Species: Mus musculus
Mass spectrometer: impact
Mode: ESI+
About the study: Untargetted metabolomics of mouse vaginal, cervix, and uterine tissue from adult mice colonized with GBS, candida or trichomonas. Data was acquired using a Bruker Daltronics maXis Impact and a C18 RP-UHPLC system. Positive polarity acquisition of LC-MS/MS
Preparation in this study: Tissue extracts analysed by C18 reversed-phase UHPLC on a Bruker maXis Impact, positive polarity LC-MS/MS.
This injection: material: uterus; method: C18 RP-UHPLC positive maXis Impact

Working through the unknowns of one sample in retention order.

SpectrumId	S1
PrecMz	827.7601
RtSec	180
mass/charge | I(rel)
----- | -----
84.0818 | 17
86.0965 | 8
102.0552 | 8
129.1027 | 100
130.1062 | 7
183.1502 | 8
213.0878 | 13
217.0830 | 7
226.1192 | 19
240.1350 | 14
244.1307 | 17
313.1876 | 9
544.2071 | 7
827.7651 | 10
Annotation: Small ions: 129.1027 C6H13N2O+, 102.0552 C4H8NO2+, 86.0965 C5H12N+, 84.0818 C5H10N+. No confident formula. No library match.

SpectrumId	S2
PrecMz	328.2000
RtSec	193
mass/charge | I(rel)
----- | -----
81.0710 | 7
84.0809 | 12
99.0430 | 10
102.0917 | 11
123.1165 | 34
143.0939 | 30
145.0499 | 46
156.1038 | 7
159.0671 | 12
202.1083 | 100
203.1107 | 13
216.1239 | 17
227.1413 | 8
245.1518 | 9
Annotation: Small ions: 102.0917 C5H12NO+, 84.0809 C5H10N+. No confident formula. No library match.

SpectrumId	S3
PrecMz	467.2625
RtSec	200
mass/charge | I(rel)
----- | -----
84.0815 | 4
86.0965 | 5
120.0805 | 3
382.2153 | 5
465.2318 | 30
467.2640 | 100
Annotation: Small ions: 86.0965 C5H12N+, 84.0815 C5H10N+. No confident formula. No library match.

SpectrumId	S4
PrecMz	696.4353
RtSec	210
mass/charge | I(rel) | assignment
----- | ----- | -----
86.0970 | 11 | 
89.0606 | 51 | C4H9O2+ from *CCOCCO
131.0702 | 15 | C6H11O3+
133.0866 | 100 | C6H13O3+ from *CCOCCOCCO
177.1125 | 47 | C8H17O4+ from *CCOCCOCCOCCO
622.0212 | 13 | 
679.4091 | 16 | 
680.4137 | 12 | 
696.4295 | 15 | 
Annotation: Likely HO-PEG15-OH, OCCOCCOCCOCCOCCOCCOCCOCCOCCOCCOCCOCCOCCOCCOCCO (C30H62O16, [M+NH4]+).
Ranked candidates for C30H62O16 [M+NH4]+: HO-PEG15-OH, OCCOCCOCCOCCOCCOCCOCCOCCOCCOCCOCCOCCOCCOCCOCCO, p=0.73 | none of these, p=0.27

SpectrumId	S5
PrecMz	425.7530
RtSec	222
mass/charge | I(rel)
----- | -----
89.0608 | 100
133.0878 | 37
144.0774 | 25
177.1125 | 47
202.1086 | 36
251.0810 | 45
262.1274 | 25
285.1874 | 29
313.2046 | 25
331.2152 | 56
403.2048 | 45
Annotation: Small ions: 144.0774 C5H10N3O2+, 89.0608 C4H9O2+. No confident formula. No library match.

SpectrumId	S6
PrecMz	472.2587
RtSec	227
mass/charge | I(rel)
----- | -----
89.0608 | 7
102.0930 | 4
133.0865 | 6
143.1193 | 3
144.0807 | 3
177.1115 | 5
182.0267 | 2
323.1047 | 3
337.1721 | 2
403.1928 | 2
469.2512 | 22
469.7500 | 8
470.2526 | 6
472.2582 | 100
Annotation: Small ions: 133.0865 C6H13O3+, 89.0608 C4H9O2+. No confident formula. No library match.

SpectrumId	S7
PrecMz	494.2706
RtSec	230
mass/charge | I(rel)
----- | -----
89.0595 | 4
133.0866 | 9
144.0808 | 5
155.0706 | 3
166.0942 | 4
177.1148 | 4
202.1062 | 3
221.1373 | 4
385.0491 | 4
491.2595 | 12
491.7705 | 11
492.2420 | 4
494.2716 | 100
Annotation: Small ions: 133.0866 C6H13O3+, 89.0595 C4H9O2+. No confident formula. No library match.

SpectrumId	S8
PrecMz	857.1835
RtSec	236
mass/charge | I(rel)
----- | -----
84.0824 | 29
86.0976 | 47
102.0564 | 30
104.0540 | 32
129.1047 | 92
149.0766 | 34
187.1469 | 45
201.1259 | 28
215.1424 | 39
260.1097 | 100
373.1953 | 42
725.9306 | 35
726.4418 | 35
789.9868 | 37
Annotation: No confident formula. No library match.

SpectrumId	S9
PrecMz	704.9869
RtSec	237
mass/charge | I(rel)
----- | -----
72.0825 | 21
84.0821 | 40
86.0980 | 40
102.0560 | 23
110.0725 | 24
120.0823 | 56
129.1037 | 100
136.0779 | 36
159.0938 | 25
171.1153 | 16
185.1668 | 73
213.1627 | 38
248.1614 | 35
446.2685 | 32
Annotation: Small ions: 102.0560 C4H8NO2+. No confident formula. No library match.

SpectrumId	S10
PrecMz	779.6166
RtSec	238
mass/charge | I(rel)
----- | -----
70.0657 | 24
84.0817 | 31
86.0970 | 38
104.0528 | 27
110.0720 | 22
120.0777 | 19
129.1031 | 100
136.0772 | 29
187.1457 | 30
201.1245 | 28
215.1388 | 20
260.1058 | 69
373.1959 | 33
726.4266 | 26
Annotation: Small ions: 129.1031 C6H13N2O+, 110.0720 C5H8N3+, 86.0970 C5H12N+, 84.0817 C5H10N+, 70.0657 C4H8N+. No confident formula. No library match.

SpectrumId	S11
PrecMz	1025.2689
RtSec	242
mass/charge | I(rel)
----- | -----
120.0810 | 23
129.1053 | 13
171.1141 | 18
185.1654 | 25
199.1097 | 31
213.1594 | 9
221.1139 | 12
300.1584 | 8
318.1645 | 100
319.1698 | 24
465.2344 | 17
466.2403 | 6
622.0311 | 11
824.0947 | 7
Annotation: Small ions: 171.1141 C8H15N2O2+, 120.0810 C8H10N+. No confident formula. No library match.

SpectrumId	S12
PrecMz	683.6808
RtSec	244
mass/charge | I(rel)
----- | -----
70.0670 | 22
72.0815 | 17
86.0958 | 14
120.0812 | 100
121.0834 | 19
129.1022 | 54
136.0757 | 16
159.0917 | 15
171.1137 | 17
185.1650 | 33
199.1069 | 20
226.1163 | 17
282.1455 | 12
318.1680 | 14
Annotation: Small ions: 171.1137 C8H15N2O2+, 120.0812 C8H10N+, 72.0815 C4H10N+. No confident formula. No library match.

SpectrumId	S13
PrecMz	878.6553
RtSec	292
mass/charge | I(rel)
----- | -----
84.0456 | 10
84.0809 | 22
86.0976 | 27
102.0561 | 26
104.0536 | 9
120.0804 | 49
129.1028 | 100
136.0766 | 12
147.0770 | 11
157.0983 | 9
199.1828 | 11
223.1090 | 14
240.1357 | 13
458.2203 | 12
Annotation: Small ions: 157.0983 C7H13N2O2+, 147.0770 C5H11N2O3+, 136.0766 C8H10NO+, 129.1028 C6H13N2O+, 102.0561 C4H8NO2+, 84.0809 C5H10N+. No confident formula. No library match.

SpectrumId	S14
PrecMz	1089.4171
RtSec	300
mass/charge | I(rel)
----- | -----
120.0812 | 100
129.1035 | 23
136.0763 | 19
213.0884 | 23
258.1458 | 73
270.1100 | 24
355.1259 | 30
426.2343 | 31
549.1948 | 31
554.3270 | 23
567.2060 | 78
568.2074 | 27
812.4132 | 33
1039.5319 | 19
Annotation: Small ions: 136.0763 C8H10NO+, 129.1035 C6H13N2O+, 120.0812 C8H10N+. No confident formula. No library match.

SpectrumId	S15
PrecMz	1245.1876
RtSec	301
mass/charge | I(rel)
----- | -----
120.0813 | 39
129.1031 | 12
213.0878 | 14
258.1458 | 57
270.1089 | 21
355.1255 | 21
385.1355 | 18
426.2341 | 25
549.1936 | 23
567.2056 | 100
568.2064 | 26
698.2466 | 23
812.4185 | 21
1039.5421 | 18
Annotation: Small ions: 129.1031 C6H13N2O+, 120.0813 C8H10N+. No confident formula. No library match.

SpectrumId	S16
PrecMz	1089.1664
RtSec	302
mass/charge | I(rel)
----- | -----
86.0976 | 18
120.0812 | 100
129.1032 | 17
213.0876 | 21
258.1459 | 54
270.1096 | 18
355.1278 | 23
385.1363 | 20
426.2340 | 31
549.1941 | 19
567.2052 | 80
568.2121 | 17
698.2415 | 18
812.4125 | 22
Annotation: Small ions: 129.1032 C6H13N2O+, 120.0812 C8H10N+. No confident formula. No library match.

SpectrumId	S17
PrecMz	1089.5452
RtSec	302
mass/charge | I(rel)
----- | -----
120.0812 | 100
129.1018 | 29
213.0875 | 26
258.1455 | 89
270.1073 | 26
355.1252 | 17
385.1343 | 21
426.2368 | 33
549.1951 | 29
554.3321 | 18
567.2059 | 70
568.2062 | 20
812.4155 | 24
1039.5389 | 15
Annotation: Small ions: 120.0812 C8H10N+. No confident formula. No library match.

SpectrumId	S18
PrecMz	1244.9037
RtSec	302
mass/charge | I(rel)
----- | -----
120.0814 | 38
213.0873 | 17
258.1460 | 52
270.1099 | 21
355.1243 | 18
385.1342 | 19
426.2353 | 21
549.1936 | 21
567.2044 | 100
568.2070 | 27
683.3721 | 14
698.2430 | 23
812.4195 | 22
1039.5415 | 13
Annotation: Small ions: 120.0814 C8H10N+. No confident formula. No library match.

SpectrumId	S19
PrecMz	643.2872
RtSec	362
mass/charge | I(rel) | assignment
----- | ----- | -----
176.9927 | 8 | C3H7NaO5P+
195.0074 | 5 | 
203.0548 | 10 | 
265.0098 | 23 | C6H11NaO8P+
283.0189 | 63 | 
357.0538 | 8 | 
361.2732 | 23 | C21H38NaO3+
362.2782 | 5 | 
401.2656 | 9 | 
463.2252 | 34 | C23H37NaO6P+
464.2246 | 13 | 
481.2333 | 19 | C23H39NaO7P+
482.2356 | 5 | 
643.2852 | 100 | C29H49NaO12P+ (precursor)
Annotation: The ion is C29H49NaO12P+. Class: Glycerophospholipids.

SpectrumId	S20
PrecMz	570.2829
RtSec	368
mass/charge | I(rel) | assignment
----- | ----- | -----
88.0395 | 13 | C3H6NO2+
98.9846 | 17 | H4O4P+
117.0699 | 8 | C9H9+
119.0859 | 9 | C9H11+
131.0858 | 11 | C10H11+
155.0109 | 9 | C3H8O5P+
159.1171 | 8 | C12H15+
161.1312 | 6 | 
173.0212 | 25 | C3H10O6P+
184.0741 | 100 | 
185.0757 | 6 | 
385.2738 | 57 | 
386.2776 | 17 | 
481.2355 | 7 | C25H38O7P+ (loss of C3H7NO2)
Annotation: Likely the lipid LPS 22:6 (C28H44NO9P, [M+H]+).

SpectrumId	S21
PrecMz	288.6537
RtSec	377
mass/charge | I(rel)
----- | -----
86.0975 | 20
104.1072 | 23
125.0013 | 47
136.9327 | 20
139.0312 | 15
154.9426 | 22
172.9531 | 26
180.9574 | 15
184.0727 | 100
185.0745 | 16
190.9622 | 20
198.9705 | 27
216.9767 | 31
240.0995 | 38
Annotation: Small ions: 86.0975 C5H12N+. No confident formula. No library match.

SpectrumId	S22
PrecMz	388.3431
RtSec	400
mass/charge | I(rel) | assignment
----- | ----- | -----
88.0763 | 3 | 
114.0921 | 11 | C6H12NO+
132.1022 | 81 | C6H14NO2+
133.1051 | 4 | 
150.1130 | 9 | C6H16NO3+
283.2642 | 100 | C18H35O2+
284.2679 | 20 | 
285.2702 | 3 | 
388.3422 | 20 | C22H46NO4+ (precursor)
Annotation: [M+H]+ of C22H45NO4; probably 2-[bis(2-hydroxyethyl)amino]ethyl hexadecanoate, CCCCCCCCCCCCCCCC(=O)OCCN(CCO)CCO or a near isomer.
Ranked candidates for C22H45NO4 [M+H]+: 2-[bis(2-hydroxyethyl)amino]ethyl hexadecanoate, CCCCCCCCCCCCCCCC(=O)OCCN(CCO)CCO, p=0.71 | none of these, p=0.29

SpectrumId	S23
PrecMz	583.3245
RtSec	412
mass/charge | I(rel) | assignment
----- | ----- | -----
95.0853 | 9 | C7H11+
98.9847 | 16 | H4O4P+
109.1014 | 7 | C8H13+
155.0106 | 100 | C3H8O5P+
184.0742 | 7 | 
195.0046 | 9 | 
217.1099 | 11 | 
267.2717 | 14 | 
283.2646 | 7 | C18H35O2+
317.0635 | 12 | C9H18O10P+
341.3035 | 39 | 
421.2762 | 6 | 
429.3264 | 6 | 
558.0200 | 6 | 
Annotation: Likely the lipid LPI 18:0 (C27H53O12P, [M+H-H2O]+).

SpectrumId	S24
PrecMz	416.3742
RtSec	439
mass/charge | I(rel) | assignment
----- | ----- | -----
88.0770 | 4 | 
114.0915 | 8 | C6H12NO+
132.1025 | 91 | C6H14NO2+
133.1047 | 6 | 
150.1134 | 7 | C6H16NO3+
311.2956 | 100 | C20H39O2+
312.2986 | 24 | 
416.3737 | 31 | C24H50NO4+ (precursor)
Annotation: [M+H]+ of C24H49NO4; a weak lead is CCCCCCCCCCCCCCCCCC(=O)OCCN(CCO)CCO or something close to it.
Ranked candidates for C24H49NO4 [M+H]+: CCCCCCCCCCCCCCCCCC(=O)OCCN(CCO)CCO, p=0.63 | none of these, p=0.37

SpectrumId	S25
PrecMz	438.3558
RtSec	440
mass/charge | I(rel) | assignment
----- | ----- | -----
114.0917 | 4 | C6H12NO+
132.1019 | 57 | C6H14NO2+
133.1060 | 4 | 
313.2732 | 4 | 
438.3569 | 100 | C24H49NNaO4+ (precursor)
Annotation: Ion C24H49NNaO4+, likely [M+Na]+ of C24H49NO4; structure open.
Ranked candidates for C24H49NO4 [M+Na]+: CCCCCCCCCCCCCCCCCC(=O)OCCN(CCO)CCO, p=0.46 | none of these, p=0.54

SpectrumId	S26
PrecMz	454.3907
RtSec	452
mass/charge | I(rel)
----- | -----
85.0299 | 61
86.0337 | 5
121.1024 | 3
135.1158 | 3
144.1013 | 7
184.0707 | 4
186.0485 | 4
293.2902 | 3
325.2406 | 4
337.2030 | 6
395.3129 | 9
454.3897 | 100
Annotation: Ion formula probably C27H52NO4+. A better scan would help confirm this.

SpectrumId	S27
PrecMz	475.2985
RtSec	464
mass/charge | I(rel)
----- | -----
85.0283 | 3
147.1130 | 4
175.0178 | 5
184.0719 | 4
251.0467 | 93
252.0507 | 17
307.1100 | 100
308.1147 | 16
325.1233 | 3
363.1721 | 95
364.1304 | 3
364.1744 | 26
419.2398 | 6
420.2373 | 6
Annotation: Ion formula probably C28H44O4P+. The call may need more than this one scan.

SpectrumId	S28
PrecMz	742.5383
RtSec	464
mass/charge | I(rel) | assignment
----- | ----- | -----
95.0857 | 6 | C7H11+
120.9645 | 6 | 
164.0111 | 9 | C4H7NO4P+
184.0737 | 79 | 
265.2511 | 8 | 
306.2804 | 8 | C20H36NO+
313.2754 | 6 | C19H37O3+
337.2749 | 6 | C21H37O3+
599.5016 | 20 | 
600.5051 | 10 | 
601.5179 | 100 | 
602.5215 | 46 | 
603.5278 | 22 | 
703.4658 | 10 | 
Annotation: The ion is C41H77NO8P+.

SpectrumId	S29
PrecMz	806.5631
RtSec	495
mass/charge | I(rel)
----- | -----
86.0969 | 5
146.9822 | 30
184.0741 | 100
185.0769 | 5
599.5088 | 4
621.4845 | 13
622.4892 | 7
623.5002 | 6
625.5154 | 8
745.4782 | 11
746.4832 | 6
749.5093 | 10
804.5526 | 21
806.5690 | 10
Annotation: Tentatively the lipid PC 38:7 (C46H78NO8P, [M+H]+). What was isolated is the M+2 isotope of that ion.
